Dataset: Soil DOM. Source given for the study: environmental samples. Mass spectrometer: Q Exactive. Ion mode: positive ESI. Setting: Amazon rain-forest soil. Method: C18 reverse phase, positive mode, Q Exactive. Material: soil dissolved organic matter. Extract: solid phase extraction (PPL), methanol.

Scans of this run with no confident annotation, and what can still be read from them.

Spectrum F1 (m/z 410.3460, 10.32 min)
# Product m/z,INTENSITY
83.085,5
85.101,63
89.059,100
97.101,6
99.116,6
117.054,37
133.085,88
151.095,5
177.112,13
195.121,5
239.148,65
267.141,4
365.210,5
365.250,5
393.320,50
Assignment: Tentatively 2-[2-[2-[2-(2-undecoxyethoxy)ethoxy]ethoxy]ethoxy]ethanol, CCCCCCCCCCCOCCOCCOCCOCCOCCO or a related isomer (C21H44O6, [M+NH4]+). Likely class: Organooxygen compounds.
Possible structures for C21H44O6 [M+NH4]+ (probability): 2-[2-[2-[2-(2-undecoxyethoxy)ethoxy]ethoxy]ethoxy]ethanol, CCCCCCCCCCCOCCOCCOCCOCCOCCO, p=65% | CC(C)CCCCCCCCOCCOCCOCCOCCOCCO, p=5% | other, p=30%
Assigned peaks: 83.085 C6H11+ | 85.101 C6H13+ | 97.101 C7H13+ | 99.116 C7H15+ | 117.054 C5H9O3+ | 151.095 C6H15O4+ | 239.148 C10H23O6+ | 393.320 C21H45O6+

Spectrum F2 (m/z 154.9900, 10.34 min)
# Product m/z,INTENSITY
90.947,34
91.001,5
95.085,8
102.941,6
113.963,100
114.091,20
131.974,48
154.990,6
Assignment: Likely iron adduct ion: FeC4H7N2O+.

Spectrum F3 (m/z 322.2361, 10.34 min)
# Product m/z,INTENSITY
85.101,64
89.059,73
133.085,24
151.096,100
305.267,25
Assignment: Ion formula probably C19H32NO3+.
Assigned peaks: 85.101 C6H13+

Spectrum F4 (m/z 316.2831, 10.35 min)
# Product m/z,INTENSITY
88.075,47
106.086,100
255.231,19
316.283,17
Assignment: Likely N,N-bis(2-hydroxyethyl)tetradecanamide, CCCCCCCCCCCCCC(=O)N(CCO)CCO or a close isomer (C18H37NO3, [M+H]+). Likely class: Fatty Acyls.
Possible structures for C18H37NO3 [M+H]+ (probability): N,N-bis(2-hydroxyethyl)tetradecanamide, CCCCCCCCCCCCCC(=O)N(CCO)CCO, p=73% | other, p=27%
Assigned peaks: 88.075 C4H10NO+ | 106.086 C4H12NO2+ | 255.231 C16H31O2+ | 316.283 C18H38NO3+ precursor

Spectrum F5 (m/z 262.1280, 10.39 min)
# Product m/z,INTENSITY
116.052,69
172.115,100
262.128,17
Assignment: Likely formula C12H23NOS2 ([M+H]+, ion C12H24NOS2+). A better scan would help confirm this.
Assigned peaks: 116.052 C5H10NS+ | 172.115 C9H18NS+ | 262.128 C12H24NOS2+ precursor

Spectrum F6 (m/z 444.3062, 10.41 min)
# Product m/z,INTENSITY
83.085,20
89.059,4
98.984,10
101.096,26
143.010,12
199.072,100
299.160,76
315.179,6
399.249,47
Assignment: Likely formula C20H43O7P ([M+NH4]+, ion C20H47NO7P+).
Possible structures for C20H43O7P [M+NH4]+ (probability): CCCCCCOCCOP(=O)(OCCOCCCC)OCCOCCCC (in silico), p=10% | other, p=90%
Assigned peaks: 83.085 C6H11+ | 89.059 C4H9O2+ | 98.984 H4O4P+ | 101.096 C6H13O+ | 143.010 C2H8O5P+ | 199.072 C6H16O5P+ | 299.160 C12H28O6P+ | 399.249 C18H40O7P+

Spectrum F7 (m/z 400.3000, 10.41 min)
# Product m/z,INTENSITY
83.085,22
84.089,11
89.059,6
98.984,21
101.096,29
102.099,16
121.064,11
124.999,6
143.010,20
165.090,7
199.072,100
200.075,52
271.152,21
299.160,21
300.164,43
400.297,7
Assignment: Low-mass fragments fit 121.064 C8H9O+, 101.096 C6H13O+, 89.059 C4H9O2+, 83.085 C6H11+. No formula scored well. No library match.

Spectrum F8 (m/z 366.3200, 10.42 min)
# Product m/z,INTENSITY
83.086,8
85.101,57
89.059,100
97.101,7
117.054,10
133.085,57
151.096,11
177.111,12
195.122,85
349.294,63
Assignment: Neutral losses: NH3 to 349.294. Low-mass fragments fit 133.085 C6H13O3+, 117.054 C5H9O3+, 97.101 C7H13+, 89.059 C4H9O2+, 85.101 C6H13+, 83.086 C6H11+. Commonly read as 133.085 (polyethylene glycol unit), 89.059 (polyethylene glycol unit), though other structures fit. No formula scored well. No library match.

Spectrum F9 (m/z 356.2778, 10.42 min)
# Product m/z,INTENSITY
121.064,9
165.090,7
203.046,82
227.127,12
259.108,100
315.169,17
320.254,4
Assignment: Ion formula C20H38NO4+; adduct and structure open. Much of the strong signal is not assigned to this ion.

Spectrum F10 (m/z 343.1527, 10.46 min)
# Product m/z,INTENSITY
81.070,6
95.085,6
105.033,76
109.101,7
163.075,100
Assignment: Tentatively Di(propylene glycol) dibenzoate, CC(COCC(C)OC(=O)c1ccccc1)OC(=O)c1ccccc1 (C20H22O5, [M+H]+). Likely class: Benzene and substituted derivatives.
Possible structures for C20H22O5 [M+H]+ (probability): Di(propylene glycol) dibenzoate, CC(COCC(C)OC(=O)c1ccccc1)OC(=O)c1ccccc1, p=59% | 2-(2-benzoyloxypropoxy)propyl benzoate, CC(COC(=O)c1ccccc1)OCC(C)OC(=O)c1ccccc1, p=11% | 3-(3-benzoyloxypropoxy)propyl benzoate, O=C(OCCCOCCCOC(=O)c1ccccc1)c1ccccc1, p=10% | 2-(1-benzoyloxypropan-2-yloxy)propyl benzoate, CC(COC(=O)c1ccccc1)OC(C)COC(=O)c1ccccc1, p=9% | other, p=11%
Assigned peaks: 81.070 C6H9+ | 95.085 C7H11+ | 105.033 C7H5O+ | 109.101 C8H13+ | 163.075 C10H11O2+

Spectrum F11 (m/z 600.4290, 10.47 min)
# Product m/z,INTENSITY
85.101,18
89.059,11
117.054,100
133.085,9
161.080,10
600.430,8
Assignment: Tentatively CCCCCCCCCCOCCOCCOCCOCCOCCOCCOCCOCCOCC(=O)OC or a related isomer (C29H58O11, [M+NH4]+). Likely class: Carboxylic acids and derivatives.
Possible structures for C29H58O11 [M+NH4]+ (probability): CCCCCCCCCCOCCOCCOCCOCCOCCOCCOCCOCCOCC(=O)OC, p=65% | other, p=35%
Assigned peaks: 85.101 C6H13+ | 89.059 C4H9O2+ | 117.054 C5H9O3+ | 133.085 C6H13O3+ | 161.080 C7H13O4+ | 600.430 C29H62NO11+ precursor

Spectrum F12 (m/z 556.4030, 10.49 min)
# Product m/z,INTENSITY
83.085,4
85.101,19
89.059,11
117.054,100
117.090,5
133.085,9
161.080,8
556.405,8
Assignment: Tentatively CCCCCCCCCCOCCOCCOCCOCCOCCOCCOCCOCC(=O)OC or a related isomer (C27H54O10, [M+NH4]+). Likely class: Carboxylic acids and derivatives.
Possible structures for C27H54O10 [M+NH4]+ (probability): CCCCCCCCCCOCCOCCOCCOCCOCCOCCOCCOCC(=O)OC, p=60% | other, p=40%
Assigned peaks: 83.085 C6H11+ | 85.101 C6H13+ | 89.059 C4H9O2+ | 117.054 C5H9O3+ | 117.090 C6H13O2+ | 133.085 C6H13O3+ | 161.080 C7H13O4+ | 556.405 C27H58NO10+ precursor

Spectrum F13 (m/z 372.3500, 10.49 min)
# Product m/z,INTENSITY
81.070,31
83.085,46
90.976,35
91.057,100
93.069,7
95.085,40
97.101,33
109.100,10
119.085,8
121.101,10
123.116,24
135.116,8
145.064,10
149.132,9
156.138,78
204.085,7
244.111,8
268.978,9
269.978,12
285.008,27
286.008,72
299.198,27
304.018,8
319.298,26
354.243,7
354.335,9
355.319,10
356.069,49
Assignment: Low-mass fragments fit 156.138 C9H18NO+, 149.132 C11H17+, 135.116 C10H15+, 123.116 C9H15+, 121.101 C9H13+, 119.085 C9H11+, 109.100 C8H13+, 97.101 C7H13+, 95.085 C7H11+, 93.069 C7H9+, 83.085 C6H11+, 81.070 C6H9+. No formula scored well. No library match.

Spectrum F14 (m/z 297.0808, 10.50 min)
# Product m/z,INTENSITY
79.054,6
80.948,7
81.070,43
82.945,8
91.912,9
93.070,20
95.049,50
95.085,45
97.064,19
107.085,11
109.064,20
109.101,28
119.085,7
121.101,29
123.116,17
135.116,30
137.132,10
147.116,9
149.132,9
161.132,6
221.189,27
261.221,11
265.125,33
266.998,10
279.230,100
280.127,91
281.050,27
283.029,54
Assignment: Low-mass fragments fit 161.132 C12H17+, 109.101 C8H13+, 97.064 C6H9O+, 95.085 C7H11+, 95.049 C6H7O+, 93.070 C7H9+, 81.070 C6H9+, 79.054 C6H7+. No formula scored well. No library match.

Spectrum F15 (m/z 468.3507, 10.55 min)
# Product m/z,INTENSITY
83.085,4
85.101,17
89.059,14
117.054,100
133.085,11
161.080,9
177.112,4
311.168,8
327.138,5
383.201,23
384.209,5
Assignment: Likely CCCCCCCCCCOCCOCCOCCOCCOCCOCC(=O)OC or a close isomer (C23H46O8, [M+NH4]+). Likely class: Carboxylic acids and derivatives.
Possible structures for C23H46O8 [M+NH4]+ (probability): CCCCCCCCCCOCCOCCOCCOCCOCCOCC(=O)OC, p=71% | other, p=29%
Assigned peaks: 83.085 C6H11+ | 85.101 C6H13+ | 89.059 C4H9O2+ | 117.054 C5H9O3+ | 133.085 C6H13O3+ | 161.080 C7H13O4+ | 177.112 C8H17O4+ | 311.168 C13H27O8+

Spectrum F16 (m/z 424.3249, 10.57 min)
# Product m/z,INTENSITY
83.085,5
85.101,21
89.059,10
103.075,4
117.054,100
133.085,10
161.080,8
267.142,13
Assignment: Likely CCCCCCCCCCOCCOCCOCCOCCOCC(=O)OC or a close isomer (C21H42O7, [M+NH4]+). Likely class: Carboxylic acids and derivatives.
Possible structures for C21H42O7 [M+NH4]+ (probability): CCCCCCCCCCOCCOCCOCCOCCOCC(=O)OC, p=73% | other, p=27%
Assigned peaks: 83.085 C6H11+ | 85.101 C6H13+ | 89.059 C4H9O2+ | 103.075 C5H11O2+ | 117.054 C5H9O3+ | 133.085 C6H13O3+ | 161.080 C7H13O4+ | 267.142 C11H23O7+

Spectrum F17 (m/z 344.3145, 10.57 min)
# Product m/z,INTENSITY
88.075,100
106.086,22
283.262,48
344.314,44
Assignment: Tentatively N,N-bis(2-hydroxyethyl)hexadecanamide, CCCCCCCCCCCCCCCC(=O)N(CCO)CCO or a related isomer (C20H41NO3, [M+H]+). Likely class: Fatty Acyls.
Possible structures for C20H41NO3 [M+H]+ (probability): N,N-bis(2-hydroxyethyl)hexadecanamide, CCCCCCCCCCCCCCCC(=O)N(CCO)CCO, p=65% | 2-(2-hydroxyethylamino)ethyl hexadecanoate, CCCCCCCCCCCCCCCC(=O)OCCNCCO (in silico), p=4% | other, p=31%
Assigned peaks: 88.075 C4H10NO+ | 106.086 C4H12NO2+ | 283.262 C18H35O2+ | 344.314 C20H42NO3+ precursor

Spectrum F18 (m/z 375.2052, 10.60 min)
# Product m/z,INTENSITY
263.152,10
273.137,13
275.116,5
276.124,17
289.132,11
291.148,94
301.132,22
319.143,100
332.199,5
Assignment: Likely formula C24H26N2O2 ([M+H]+, ion C24H27N2O2+).
Assigned peaks: 273.137 C19H17N2+ | 275.116 C18H15N2O+ | 276.124 C18H16N2O+• | 289.132 C19H17N2O+ | 291.148 C19H19N2O+ | 301.132 C20H17N2O+ | 319.143 C20H19N2O2+ | 332.199 C23H26NO+

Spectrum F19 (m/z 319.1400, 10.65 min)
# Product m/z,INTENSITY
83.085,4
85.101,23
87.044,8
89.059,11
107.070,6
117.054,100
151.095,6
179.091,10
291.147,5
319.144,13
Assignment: Low-mass fragments fit 117.054 C5H9O3+, 107.070 C4H11O3+, 89.059 C4H9O2+, 87.044 C4H7O2+, 85.101 C6H13+. No formula scored well. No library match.
